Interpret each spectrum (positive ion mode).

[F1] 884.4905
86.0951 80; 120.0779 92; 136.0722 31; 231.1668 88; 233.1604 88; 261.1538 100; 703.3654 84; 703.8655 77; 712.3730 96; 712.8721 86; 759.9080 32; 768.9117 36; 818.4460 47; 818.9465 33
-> By mass alone: 86.0951 C5H12N+. RT 4.8 min.

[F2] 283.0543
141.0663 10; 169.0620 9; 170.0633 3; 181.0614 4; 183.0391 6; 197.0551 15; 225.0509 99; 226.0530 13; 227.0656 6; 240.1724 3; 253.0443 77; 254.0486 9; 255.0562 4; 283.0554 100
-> Losses from the precursor: CH2O to 253.0443, C3H2O3 to 197.0551. Ranked ion formulas (unconfirmed): C11H11N2O7+, score 0.08. RT 5.0 min.

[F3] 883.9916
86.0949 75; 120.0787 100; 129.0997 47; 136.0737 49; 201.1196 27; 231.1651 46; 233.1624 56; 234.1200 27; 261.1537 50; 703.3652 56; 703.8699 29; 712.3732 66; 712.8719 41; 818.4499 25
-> By mass alone: 86.0949 C5H12N+. RT 4.8 min.

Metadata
Organism or sample type: Mus musculus
MS platform: maXis
Preparation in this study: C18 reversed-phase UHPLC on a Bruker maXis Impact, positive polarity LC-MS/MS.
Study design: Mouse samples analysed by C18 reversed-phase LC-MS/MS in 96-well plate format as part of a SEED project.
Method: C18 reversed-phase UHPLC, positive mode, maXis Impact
Title: SEED - select analysis files
Keywords: SEED
